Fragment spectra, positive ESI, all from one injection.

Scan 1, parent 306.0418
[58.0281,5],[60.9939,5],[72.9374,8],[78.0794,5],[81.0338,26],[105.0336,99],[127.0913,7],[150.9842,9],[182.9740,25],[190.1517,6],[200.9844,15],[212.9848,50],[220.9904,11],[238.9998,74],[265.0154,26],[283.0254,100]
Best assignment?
Likely iron adduct ion: FeC13H16NO4+. Observed at 349 s.

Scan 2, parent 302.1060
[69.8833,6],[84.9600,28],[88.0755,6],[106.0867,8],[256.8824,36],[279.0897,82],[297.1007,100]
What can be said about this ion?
No confident match or formula. Observed at 357 s.

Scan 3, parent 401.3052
[81.0701,11] <C6H9+>,[95.0855,10] <C7H11+>,[101.0597,14] <C5H9O2+>,[107.0855,13] <C8H11+>,[109.1010,10] <C8H13+>,[119.0854,12] <C9H11+>,[129.0910,10] <C7H13O2+>,[145.1010,19] <C11H13+>,[159.1169,23] <C12H15+>,[161.1328,12] <C12H17+>,[199.1486,22] <C15H19+>,[209.1324,15] <C16H17+ (C10H24O3 lost)>,[211.1488,12] <C16H19+ (C10H22O3 lost)>,[213.1637,18] <C16H21+ (C10H20O3 lost)>,[227.1427,18] <C16H19O+ (C10H22O2 lost)>,[227.1783,16],[241.1953,10] <C18H25+ (C8H16O3 lost)>,[319.2434,13] <C24H31+ (C2H10O3 lost)>,[337.2528,21] <C24H33O+ (C2H8O2 lost)>,[383.2934,100] <C26H39O2+ (H2O lost)>,[384.2983,16],[401.3019,21] <precursor>
What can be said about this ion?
Tentatively CCOC(=O)CCC(C)C1CCC2C3C(O)CC4CC(O)CCC4(C)C3CC(O)C12C (C26H44O5, [M+H-2H2O]+). Likely class: Steroids and steroid derivatives. Observed at 362 s.
Candidates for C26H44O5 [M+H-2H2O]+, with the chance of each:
- CCOC(=O)CCC(C)C1CCC2C3C(O)CC4CC(O)CCC4(C)C3CC(O)C12C, p=0.68
- Dihomocholic acid, CC(CCCCC(=O)O)C1CCC2C3C(O)CC4CC(O)CCC4(C)C3CC(O)C12C, p=0.03
- other, p=0.29

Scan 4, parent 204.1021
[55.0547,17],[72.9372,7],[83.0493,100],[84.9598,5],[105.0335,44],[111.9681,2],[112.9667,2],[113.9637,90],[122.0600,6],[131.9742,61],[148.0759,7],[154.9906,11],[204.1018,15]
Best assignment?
Composition C12H14NO2+; not identified further. Observed at 364 s.

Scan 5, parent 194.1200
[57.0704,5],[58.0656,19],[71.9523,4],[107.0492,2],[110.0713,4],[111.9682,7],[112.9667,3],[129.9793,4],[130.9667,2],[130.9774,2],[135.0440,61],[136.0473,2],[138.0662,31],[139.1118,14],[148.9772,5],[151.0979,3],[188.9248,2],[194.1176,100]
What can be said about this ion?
Not annotated. Observed at 366 s.

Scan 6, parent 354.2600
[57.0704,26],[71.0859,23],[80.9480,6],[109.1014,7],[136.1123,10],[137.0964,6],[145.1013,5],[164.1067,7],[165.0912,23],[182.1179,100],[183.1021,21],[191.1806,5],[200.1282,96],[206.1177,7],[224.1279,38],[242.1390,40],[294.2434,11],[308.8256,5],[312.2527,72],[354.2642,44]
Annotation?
Not annotated. Observed at 378 s.

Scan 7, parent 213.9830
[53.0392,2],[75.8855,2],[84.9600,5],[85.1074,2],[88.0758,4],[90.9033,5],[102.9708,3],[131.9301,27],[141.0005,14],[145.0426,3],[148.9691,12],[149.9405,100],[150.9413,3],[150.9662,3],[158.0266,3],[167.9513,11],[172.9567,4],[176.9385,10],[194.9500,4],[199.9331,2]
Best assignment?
Reads as inorganic or metal-containing ion. Observed at 395 s.

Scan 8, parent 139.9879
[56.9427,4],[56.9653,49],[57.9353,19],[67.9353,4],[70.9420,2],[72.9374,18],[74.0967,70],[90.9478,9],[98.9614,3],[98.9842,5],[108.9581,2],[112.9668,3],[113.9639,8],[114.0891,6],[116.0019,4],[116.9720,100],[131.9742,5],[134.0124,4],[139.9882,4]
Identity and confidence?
Reads as inorganic or metal-containing ion. Observed at 398 s.

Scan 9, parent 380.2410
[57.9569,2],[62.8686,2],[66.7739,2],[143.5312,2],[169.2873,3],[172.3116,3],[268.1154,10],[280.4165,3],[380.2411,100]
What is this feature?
Best ion formula, uncertain: C19H35NNaO5+. A better scan would help confirm this. Observed at 404 s.

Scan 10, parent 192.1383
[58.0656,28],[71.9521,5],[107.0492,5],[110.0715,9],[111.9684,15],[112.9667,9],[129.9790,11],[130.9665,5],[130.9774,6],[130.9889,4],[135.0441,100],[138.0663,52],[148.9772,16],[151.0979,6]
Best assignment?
Best ion formula, uncertain: C12H18NO+. The call may need more than this one scan. Much of the strong signal is not assigned to this ion. Observed at 415 s.

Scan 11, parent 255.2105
[63.0034,3],[69.0701,5] <C5H9+ (C14H18 lost)>,[84.9597,6],[117.0700,4],[130.9907,4],[131.0854,6] <C10H11+ (C9H16 lost)>,[133.1012,5] <C10H13+ (C9H14 lost)>,[153.0088,3],[155.1437,3],[159.1170,18] <C12H15+ (C7H12 lost)>,[164.0368,4],[173.1326,100] <C13H17+ (C6H10 lost)>,[176.9386,6],[185.1328,27] <C14H17+ (C5H10 lost)>,[195.1386,6],[204.9310,3],[209.1844,4],[222.9449,5],[232.9283,15],[250.9390,15],[255.2113,14] <precursor>
What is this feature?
Composition C19H27+; not identified further. A better scan would help confirm this. Observed at 418 s.
Candidates, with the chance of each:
- 18-Norabieta-8,11,13-trien-4-ol, CC(C)c1ccc2c(c1)CCC1C(C)(O)CCCC21C as [M+H-H2O]+, p=0.31
- C=C1CCCC2(C)c3ccc(C(C)C)cc3CCC12 as [M+H]+, p=0.13
- CC1=CCC2(C)c3ccc(C(C)C)cc3CCC2C1 as [M+H]+, p=0.03
- other, p=0.53

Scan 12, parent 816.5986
[159.1167,3],[213.1628,5],[227.1832,3],[241.0654,3],[264.7949,3],[355.2640,100] <C24H35O2+>,[356.2676,15],[373.2738,12] <C24H37O3+>,[745.1195,4],[779.3395,4]
What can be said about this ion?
Tentatively CC(CCC(=O)OC1CCC2(C)C(C1)CC(O)C1C2CC(O)C2(C)C(C(C)CCC(=O)O)CCC12)C1CCC2C3C(O)CC4CC(O)CCC4(C)C3CC(O)C12C (C48H78O9, [M+NH4]+). Observed at 432 s.
Candidates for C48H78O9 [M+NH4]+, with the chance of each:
- CC(CCC(=O)OC1CCC2(C)C(C1)CC(O)C1C2CC(O)C2(C)C(C(C)CCC(=O)O)CCC12)C1CCC2C3C(O)CC4CC(O)CCC4(C)C3CC(O)C12C, p=0.53
- other, p=0.47

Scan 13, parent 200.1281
[74.0967,100] <C4H12N+ (C6H6O3 lost)>,[80.9480,7],[83.0860,7] <C6H11+ (C4H7NO3 lost)>,[84.0444,6] <C4H6NO+ (C6H12O2 lost)>,[95.0857,7] <C7H11+ (C3H7NO3 lost)>,[100.0758,41] <C5H10NO+ (C5H8O2 lost)>,[117.9596,44],[128.9404,7],[128.9504,7],[131.9742,12],[135.9699,13],[137.0962,10] <C9H13O+ (CH5NO2 lost)>,[146.9610,9],[148.9770,10],[149.9844,7],[152.1385,6],[154.1219,7] <C9H16NO+ (CH2O2 lost)>,[155.1070,13] <C9H15O2+ (CH3NO lost)>,[159.9687,7],[177.9562,8],[177.9799,12],[200.1286,21] <precursor>
Which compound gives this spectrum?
Ion C10H18NO3+, likely [M+H]+ of C10H17NO3; structure open. Observed at 437 s.

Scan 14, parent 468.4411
[57.0703,7] <C4H9+>,[59.0540,6],[62.0605,24] <C2H8NO+>,[85.0649,7] <C5H9O+>,[102.0910,19] <C5H12NO+>,[311.2930,67],[325.8957,7],[328.3219,9] <C20H42NO2+ (C9H16O lost)>,[368.3522,89] <C23H46NO2+ (C6H12O lost)>,[468.4415,100] <precursor>
Annotation?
Likely CCCCCCCCCCCCCCCCCC(=O)OCCN1C(C)(C)CC(O)CC1(C)C or a close isomer (C29H57NO3, [M+H]+). Likely class: Fatty Acyls. Observed at 463 s.
Candidates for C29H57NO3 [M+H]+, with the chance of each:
- CCCCCCCCCCCCCCCCCC(=O)OCCN1C(C)(C)CC(O)CC1(C)C, p=0.71
- other, p=0.29

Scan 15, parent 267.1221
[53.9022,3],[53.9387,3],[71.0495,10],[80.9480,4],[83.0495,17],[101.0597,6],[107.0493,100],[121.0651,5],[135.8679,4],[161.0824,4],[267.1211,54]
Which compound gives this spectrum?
Ranked ion formulas (unconfirmed): C14H19O5+ (score 0.41, explains 69%). Observed at 475 s.

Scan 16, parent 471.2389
[74.0830,6],[80.9480,7],[83.0494,38] <C5H7O+>,[107.0494,73] <C7H7O+>,[119.8331,5],[149.0602,29] <C9H9O2+>,[163.1123,100] <C11H15O+>,[203.9887,6],[286.7680,6],[309.1358,7],[319.9209,6],[401.2298,8],[471.2371,63] <precursor>
Which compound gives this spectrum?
Ion C27H35O7+, likely [M+H]+ of C27H34O7; structure open. Observed at 477 s.
Candidates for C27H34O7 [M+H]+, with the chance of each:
- CC(C)(C)c1cc(CCC(=O)OCC2(COC(=O)CCc3ccc(O)cc3)COC2)ccc1O (in silico), p=0.17
- other, p=0.83

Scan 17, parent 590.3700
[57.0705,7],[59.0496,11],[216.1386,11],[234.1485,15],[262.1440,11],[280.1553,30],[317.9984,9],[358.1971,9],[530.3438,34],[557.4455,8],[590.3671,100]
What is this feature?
Unassigned. Observed at 488 s.

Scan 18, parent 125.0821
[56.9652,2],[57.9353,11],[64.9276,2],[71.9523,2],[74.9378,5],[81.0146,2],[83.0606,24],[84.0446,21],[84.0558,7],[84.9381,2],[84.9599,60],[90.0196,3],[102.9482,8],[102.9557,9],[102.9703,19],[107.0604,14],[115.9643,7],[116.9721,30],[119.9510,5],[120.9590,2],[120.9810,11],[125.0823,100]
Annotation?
Best ion formula, uncertain: C5H9N4+. Observed at 490 s.

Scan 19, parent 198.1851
[55.0548,8] <C4H7+ (C8H17NO lost)>,[57.0705,7] <C4H9+ (C8H15NO lost)>,[69.0703,17] <C5H9+ (C7H15NO lost)>,[74.0968,68] <C4H12N+ (C8H12O lost)>,[74.9381,6],[80.9481,14],[81.0703,9] <C6H9+ (C6H15NO lost)>,[83.0857,42] <C6H11+ (C6H13NO lost)>,[86.0605,7] <C4H8NO+ (C8H16 lost)>,[91.0543,47] <C7H7+ (C5H17NO lost)>,[97.1014,16] <C7H13+ (C5H11NO lost)>,[100.0755,28] <C5H10NO+ (C7H14 lost)>,[107.0856,7] <C8H11+ (C4H13NO lost)>,[111.0805,5] <C7H11O+ (C5H13N lost)>,[114.0917,14] <C6H12NO+ (C6H12 lost)>,[115.9642,100],[121.1012,6] <C9H13+ (C3H11NO lost)>,[133.9752,63],[156.1752,9] <C10H22N+ (C2H2O lost)>,[163.1484,22] <C12H19+ (H2O + NH3 lost)>,[181.1590,17] <C12H21O+ (NH3 lost)>,[198.1854,68] <precursor>
What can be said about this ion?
Composition C12H24NO+; not identified further. Observed at 491 s.

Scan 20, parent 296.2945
[55.0547,5] <C4H7+>,[57.0706,10] <C4H9+>,[58.0657,55] <C3H8N+>,[59.0672,4],[68.0136,4],[69.0700,6] <C5H9+>,[71.0859,6] <C5H11+>,[80.9482,19],[83.0856,5] <C6H11+>,[85.1009,6] <C6H13+>,[87.9698,4],[90.9767,18],[97.9387,5],[116.0039,4],[123.0164,5],[296.2951,100] <precursor>
What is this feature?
Ion C19H38NO+, likely [M+H]+ of C19H37NO; structure open. Observed at 495 s.

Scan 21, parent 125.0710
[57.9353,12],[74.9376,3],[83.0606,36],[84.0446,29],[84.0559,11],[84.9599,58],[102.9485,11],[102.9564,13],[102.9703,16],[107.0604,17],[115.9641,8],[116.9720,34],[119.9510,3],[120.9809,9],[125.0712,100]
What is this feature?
Best ion formula, uncertain: C6H9N2O+. Observed at 497 s.

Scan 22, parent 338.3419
[55.0548,23] <C4H7+>,[57.0705,55] <C4H9+>,[67.0546,10] <C5H7+>,[69.0703,63] <C5H9+>,[71.0860,37] <C5H11+>,[72.0812,42] <C4H10N+>,[81.0701,35] <C6H9+>,[83.0857,69] <C6H11+>,[85.1013,20] <C6H13+>,[95.0857,42] <C7H11+>,[97.0649,22] <C6H9O+>,[97.1013,59] <C7H13+>,[109.1013,27] <C8H13+>,[111.1171,31] <C8H15+>,[114.0914,15] <C6H12NO+>,[121.1009,30] <C9H13+>,[128.1067,21] <C7H14NO+>,[135.1171,27] <C10H15+>,[149.1323,21] <C11H17+ (C11H27NO lost)>,[303.3027,35],[321.3149,34] <C22H41O+ (NH3 lost)>,[338.3421,100] <precursor>
What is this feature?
Ion C22H44NO+, likely [M+H]+ of C22H43NO; structure open. Likely class: Fatty Acyls. Observed at 501 s.

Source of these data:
MS platform: Q Exactive
Study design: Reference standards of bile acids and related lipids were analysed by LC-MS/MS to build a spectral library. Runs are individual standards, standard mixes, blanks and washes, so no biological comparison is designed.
Sample metadata: material: cholic acid; method: C18 reverse phase, positive ESI, Q Exactive; run type: standard
Study: ONR Primary Bile acids
